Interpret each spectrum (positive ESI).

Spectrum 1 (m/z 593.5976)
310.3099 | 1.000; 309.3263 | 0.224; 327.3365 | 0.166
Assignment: Ion formula probably C38H77N2O2+. This spectrum alone may not be enough to confirm it. RT = 31.1 min

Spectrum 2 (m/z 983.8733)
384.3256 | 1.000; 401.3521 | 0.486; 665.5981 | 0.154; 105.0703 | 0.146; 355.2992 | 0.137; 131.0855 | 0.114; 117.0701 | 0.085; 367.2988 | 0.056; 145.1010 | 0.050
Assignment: Fragments with one fitting formula: 131.0855 C10H11+, 117.0701 C9H9+, 105.0703 C8H9+. RT = 31.0 min

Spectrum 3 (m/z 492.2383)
133.0648 | 1.000 C9H9O+; 163.0752 | 0.932 C10H11O2+; 107.0494 | 0.566 C7H7O+; 145.0646 | 0.474 C10H9O+; 105.0703 | 0.428 C8H9+; 159.0804 | 0.316 C11H11O+; 121.0649 | 0.281 C8H9O+; 189.0901 | 0.182; 147.0805 | 0.169 C10H11O+; 171.0802 | 0.109 C12H11O+; 91.0547 | 0.098 C7H7+; 131.0853 | 0.086 C10H11+; 265.1217 | 0.080; 177.0906 | 0.077; 119.0490 | 0.068 C8H7O+; 325.1432 | 0.068; 207.1018 | 0.068 C12H15O3+; 135.0804 | 0.060 C9H11O+
Assignment: Ion C29H34NO6+, likely [M+NH4]+ of C29H30O6; structure open. Class: Benzene and substituted derivatives. Estimated probability 0.99. RT = 30.8 min.
Ranked candidates for C29H30O6 [M+NH4]+: c1ccc(OCC2CO2)c(Cc2cccc(Cc3ccccc3OCC3CO3)c2OCC2CO2)c1: 0.09 | CC(c1ccc(OCC2CO2)cc1)(c1ccc(OCC2CO2)cc1)c1ccc(OCC2CO2)cc1: 0.06 | c1cc(OCC2CO2)ccc1Cc1ccc(Cc2ccc(OCC3CO3)cc2)c(OCC2CO2)c1: 0.04 | not listed: 0.81

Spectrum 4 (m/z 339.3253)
247.2417 | 1.000; 135.1168 | 0.782 C10H15+; 83.0862 | 0.691 C6H11+; 95.0861 | 0.682 C7H11+; 97.1017 | 0.673 C7H13+; 149.1324 | 0.635 C11H17+; 265.2523 | 0.605; 81.0706 | 0.550 C6H9+; 85.1018 | 0.528 C6H13+; 121.1013 | 0.526 C9H13+; 163.1479 | 0.516 C12H19+; 109.1015 | 0.411 C8H13+; 139.1116 | 0.409 C9H15O+; 125.0961 | 0.374 C8H13O+; 107.0858 | 0.374 C8H11+; 111.1171 | 0.354 C8H15+; 153.1273 | 0.341 C10H17O+; 97.0653 | 0.313 C6H9O+
Assignment: Composition C22H43O2+; not identified further. Class: Fatty Acyls. Estimated probability 1.00. RT = 30.7 min

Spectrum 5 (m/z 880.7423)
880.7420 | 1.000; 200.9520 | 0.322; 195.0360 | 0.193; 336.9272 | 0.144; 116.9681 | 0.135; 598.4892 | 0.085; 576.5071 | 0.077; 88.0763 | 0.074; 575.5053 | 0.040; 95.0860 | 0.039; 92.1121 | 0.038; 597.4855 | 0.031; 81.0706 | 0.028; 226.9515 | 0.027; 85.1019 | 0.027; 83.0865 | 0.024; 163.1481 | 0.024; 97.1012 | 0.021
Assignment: Ion formula probably C55H100NaO6+. The selected precursor is its M+1 isotope peak. RT = 31.0 min

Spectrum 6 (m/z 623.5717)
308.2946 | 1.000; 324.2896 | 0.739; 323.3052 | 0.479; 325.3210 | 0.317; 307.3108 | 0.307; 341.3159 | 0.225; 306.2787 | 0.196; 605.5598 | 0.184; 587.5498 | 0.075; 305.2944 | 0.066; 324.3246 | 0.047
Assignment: Ion C38H75N2O4+, likely [M+H]+ of C38H74N2O4; structure open. RT = 31.1 min

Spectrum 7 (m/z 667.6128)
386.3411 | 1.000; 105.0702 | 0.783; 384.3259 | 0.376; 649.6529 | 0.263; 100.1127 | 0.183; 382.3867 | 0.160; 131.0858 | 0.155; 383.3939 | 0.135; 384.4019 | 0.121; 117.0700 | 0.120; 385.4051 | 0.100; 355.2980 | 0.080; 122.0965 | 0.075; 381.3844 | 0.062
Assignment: Fragments with one fitting formula: 131.0858 C10H11+, 122.0965 C8H12N+, 117.0700 C9H9+, 105.0702 C8H9+, 100.1127 C6H14N+. RT = 30.8 min

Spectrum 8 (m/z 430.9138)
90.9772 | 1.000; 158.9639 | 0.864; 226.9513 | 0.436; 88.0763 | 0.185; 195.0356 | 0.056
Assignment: Reads as salt cluster ion (C6H6O12Na7+). Estimated probability 0.84. RT = 30.9 min

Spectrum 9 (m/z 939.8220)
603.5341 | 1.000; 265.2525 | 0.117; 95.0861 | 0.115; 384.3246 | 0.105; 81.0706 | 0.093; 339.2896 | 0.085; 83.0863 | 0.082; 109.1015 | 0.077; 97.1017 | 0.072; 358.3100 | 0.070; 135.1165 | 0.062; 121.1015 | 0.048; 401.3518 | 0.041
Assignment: Fragments with one fitting formula: 109.1015 C8H13+, 97.1017 C7H13+, 95.0861 C7H11+, 83.0863 C6H11+, 81.0706 C6H9+. RT = 30.7 min

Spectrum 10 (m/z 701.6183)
384.3255 | 1.000; 401.3524 | 0.408; 105.0702 | 0.214 C8H9+; 131.0855 | 0.163 C10H11+; 355.2996 | 0.152; 117.0700 | 0.112 C9H9+; 665.5960 | 0.072; 145.1012 | 0.071 C11H13+; 367.2996 | 0.055
Assignment: Ion formula probably C44H81N2O4+. Class: Fatty Acyls. Estimated probability 0.67. RT = 31.0 min.
Ranked candidates for C44H80N2O4 [M+H]+: CCCCCCC(O)CCCCCCCCCCC(=O)NCc1cccc(CNC(=O)CCCCCCCCCCC(O)CCCCCC)c1: 0.42 | not listed: 0.58

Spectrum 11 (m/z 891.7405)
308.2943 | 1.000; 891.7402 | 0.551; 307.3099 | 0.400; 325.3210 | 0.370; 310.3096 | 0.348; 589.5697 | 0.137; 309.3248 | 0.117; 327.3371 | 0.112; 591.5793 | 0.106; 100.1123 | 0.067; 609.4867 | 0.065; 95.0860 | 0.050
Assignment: Composition C56H100NaO6+; not identified further. Another ion of the same compound would help confirm this. Some main peaks are unassigned, so the spectrum may be mixed. RT = 31.1 min

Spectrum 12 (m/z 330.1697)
133.0648 | 1.000 C9H9O+; 163.0752 | 0.563 C10H11O2+; 105.0703 | 0.465 C8H9+; 107.0495 | 0.429 C7H7O+; 121.0649 | 0.311 C8H9O+; 189.0909 | 0.216 C12H13O2+; 159.0803 | 0.200 C11H11O+; 98.9847 | 0.148; 145.0645 | 0.148 C10H9O+; 147.0803 | 0.127 C10H11O+; 177.0909 | 0.113 C11H13O2+; 135.0803 | 0.081 C9H11O+; 171.0802 | 0.078 C12H11O+; 131.0492 | 0.077 C9H7O+; 91.0548 | 0.072 C7H7+; 131.0859 | 0.065 C10H11+; 119.0491 | 0.041 C8H7O+; 330.1674 | 0.041 C19H24NO4+ (precursor)
Assignment: Tentatively c1cc(OCC2CO2)ccc1Cc1ccc(OCC2CO2)cc1 or a related isomer (C19H20O4, [M+NH4]+). Class: Benzene and substituted derivatives. Estimated probability 0.57. RT = 30.9 min.
Ranked candidates for C19H20O4 [M+NH4]+: c1cc(OCC2CO2)ccc1Cc1ccc(OCC2CO2)cc1: 0.18 | c1ccc(OCC2CO2)c(Cc2ccccc2OCC2CO2)c1: 0.12 | c1ccc(OCC2CO2)c(Cc2ccc(OCC3CO3)cc2)c1: 0.07 | not listed: 0.63

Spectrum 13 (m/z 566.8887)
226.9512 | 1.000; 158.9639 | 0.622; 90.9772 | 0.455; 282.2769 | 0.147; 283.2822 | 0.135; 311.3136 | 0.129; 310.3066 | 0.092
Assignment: Reads as salt cluster ion (C8O8F12Na5+). Estimated probability 0.82. RT = 30.9 min

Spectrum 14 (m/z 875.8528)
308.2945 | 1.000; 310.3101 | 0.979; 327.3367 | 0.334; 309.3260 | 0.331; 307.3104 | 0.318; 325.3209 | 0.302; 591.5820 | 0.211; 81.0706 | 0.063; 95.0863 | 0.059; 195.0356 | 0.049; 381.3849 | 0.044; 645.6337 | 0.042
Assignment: Fragments with one fitting formula: 95.0863 C7H11+, 81.0706 C6H9+. RT = 30.8 min

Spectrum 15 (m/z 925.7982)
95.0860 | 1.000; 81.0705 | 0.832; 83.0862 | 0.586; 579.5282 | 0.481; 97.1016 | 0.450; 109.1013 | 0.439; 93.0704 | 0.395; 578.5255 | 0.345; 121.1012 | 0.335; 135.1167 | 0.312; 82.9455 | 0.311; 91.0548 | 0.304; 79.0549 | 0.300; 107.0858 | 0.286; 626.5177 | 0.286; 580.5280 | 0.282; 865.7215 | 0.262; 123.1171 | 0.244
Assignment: Fragments with one fitting formula: 123.1171 C9H15+, 121.1012 C9H13+, 109.1013 C8H13+, 107.0858 C8H11+, 97.1016 C7H13+, 95.0860 C7H11+, 93.0704 C7H9+, 91.0548 C7H7+, 83.0862 C6H11+, 81.0705 C6H9+, 79.0549 C6H7+. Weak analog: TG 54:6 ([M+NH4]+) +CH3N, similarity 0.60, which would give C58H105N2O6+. RT = 30.8 min

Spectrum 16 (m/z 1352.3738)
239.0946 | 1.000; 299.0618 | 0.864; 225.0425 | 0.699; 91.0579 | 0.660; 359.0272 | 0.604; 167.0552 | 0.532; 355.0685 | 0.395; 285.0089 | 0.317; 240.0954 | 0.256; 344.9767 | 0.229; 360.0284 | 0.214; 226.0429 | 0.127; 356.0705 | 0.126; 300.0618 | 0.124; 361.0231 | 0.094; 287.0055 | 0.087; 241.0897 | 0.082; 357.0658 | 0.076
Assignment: Likely siloxane background ion. Estimated probability 0.95. RT = 30.9 min

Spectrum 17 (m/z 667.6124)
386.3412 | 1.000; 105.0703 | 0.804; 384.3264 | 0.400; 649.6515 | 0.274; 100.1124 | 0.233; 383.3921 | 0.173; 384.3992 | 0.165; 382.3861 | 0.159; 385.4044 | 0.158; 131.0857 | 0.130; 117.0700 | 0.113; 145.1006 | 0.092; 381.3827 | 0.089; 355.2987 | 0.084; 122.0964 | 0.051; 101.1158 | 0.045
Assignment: Fragments with one fitting formula: 131.0857 C10H11+, 122.0964 C8H12N+, 117.0700 C9H9+, 105.0703 C8H9+, 100.1124 C6H14N+. RT = 31.1 min

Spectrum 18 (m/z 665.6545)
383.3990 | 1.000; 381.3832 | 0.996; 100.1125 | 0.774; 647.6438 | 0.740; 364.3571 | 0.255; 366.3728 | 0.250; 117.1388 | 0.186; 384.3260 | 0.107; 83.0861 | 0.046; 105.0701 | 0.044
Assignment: Ion formula probably C42H85N2O3+. This spectrum alone may not be enough to confirm it. RT = 31.1 min

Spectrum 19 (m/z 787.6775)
787.6772 | 1.000 C48H92NaO6+ (precursor); 226.9512 | 0.156; 509.4566 | 0.149; 531.4360 | 0.137; 523.4724 | 0.093; 545.4567 | 0.080 C33H62NaO4+; 95.0860 | 0.078 C7H11+; 537.4883 | 0.076; 559.4702 | 0.074 C34H64NaO4+; 158.9641 | 0.055; 81.0705 | 0.028 C6H9+; 573.4903 | 0.026; 90.9775 | 0.025; 551.5041 | 0.025; 195.0361 | 0.023; 83.0863 | 0.022 C6H11+; 85.1019 | 0.021 C6H13+; 109.1014 | 0.018 C8H13+
Assignment: Composition C48H92NaO6+; not identified further. Class: Glycerolipids. Estimated probability 0.99. RT = 31.1 min

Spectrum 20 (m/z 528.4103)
89.0603 | 1.000 C4H9O2+; 133.0859 | 0.601 C6H13O3+; 85.1018 | 0.365 C6H13+; 177.1126 | 0.153 C8H17O4+; 83.0862 | 0.065 C6H11+
Assignment: Tentatively CCCCCCCCCCOCCOCCOCCOCCOCCOCCOCCOCCO or a related isomer (C26H54O9, [M+NH4]+). Class: Organooxygen compounds. Estimated probability 0.69. RT = 30.9 min.
Ranked candidates for C26H54O9 [M+NH4]+: CCCCCCCCCCOCCOCCOCCOCCOCCOCCOCCOCCO: 0.69 | not listed: 0.31

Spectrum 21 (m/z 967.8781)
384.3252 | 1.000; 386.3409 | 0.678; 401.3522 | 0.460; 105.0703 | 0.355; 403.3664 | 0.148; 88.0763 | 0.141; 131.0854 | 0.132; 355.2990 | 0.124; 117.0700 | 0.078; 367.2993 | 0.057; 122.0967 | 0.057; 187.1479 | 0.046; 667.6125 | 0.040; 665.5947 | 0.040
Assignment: Fragments with one fitting formula: 122.0967 C8H12N+, 117.0700 C9H9+, 105.0703 C8H9+, 88.0763 C4H10NO+. RT = 31.1 min

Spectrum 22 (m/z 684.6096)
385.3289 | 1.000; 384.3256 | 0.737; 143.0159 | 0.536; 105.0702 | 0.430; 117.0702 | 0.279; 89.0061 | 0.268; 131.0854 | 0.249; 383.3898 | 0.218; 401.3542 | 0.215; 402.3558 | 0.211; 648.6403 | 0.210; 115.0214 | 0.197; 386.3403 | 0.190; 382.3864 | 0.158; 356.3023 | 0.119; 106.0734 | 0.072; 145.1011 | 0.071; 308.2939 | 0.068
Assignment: Fragments with one fitting formula: 117.0702 C9H9+, 105.0702 C8H9+. RT = 31.0 min

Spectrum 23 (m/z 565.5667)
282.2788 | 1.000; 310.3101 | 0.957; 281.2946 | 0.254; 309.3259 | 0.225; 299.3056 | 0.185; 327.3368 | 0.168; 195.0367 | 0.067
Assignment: Composition C36H73N2O2+; not identified further. RT = 31.1 min

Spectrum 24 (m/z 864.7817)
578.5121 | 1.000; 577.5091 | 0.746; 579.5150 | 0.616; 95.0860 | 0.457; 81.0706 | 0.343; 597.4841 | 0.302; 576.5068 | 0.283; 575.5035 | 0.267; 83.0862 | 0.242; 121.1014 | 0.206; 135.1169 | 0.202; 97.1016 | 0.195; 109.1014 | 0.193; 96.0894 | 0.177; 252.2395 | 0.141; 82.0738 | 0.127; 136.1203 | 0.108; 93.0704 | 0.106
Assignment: Fragments with one fitting formula: 135.1169 C10H15+, 121.1014 C9H13+, 109.1014 C8H13+, 97.1016 C7H13+, 95.0860 C7H11+, 93.0704 C7H9+, 83.0862 C6H11+, 81.0706 C6H9+. RT = 30.9 min

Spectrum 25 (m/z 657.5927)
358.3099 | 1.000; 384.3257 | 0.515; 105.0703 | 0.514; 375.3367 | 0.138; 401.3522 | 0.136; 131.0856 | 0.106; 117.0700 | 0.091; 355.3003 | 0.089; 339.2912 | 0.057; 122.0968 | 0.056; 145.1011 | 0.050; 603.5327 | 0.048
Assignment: Ion formula probably C42H77N2O3+. RT = 30.8 min

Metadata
Sample origin: Homo sapiens
Acquired on: Exactive (Thermo Scientific)
This injection: treatment: palmitate; strain: HepG2; extract: chloroform/methanol; material: hepatoma cells
Data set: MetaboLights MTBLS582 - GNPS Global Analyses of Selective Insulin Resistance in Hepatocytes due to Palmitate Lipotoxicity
Keywords: Homo sapiens
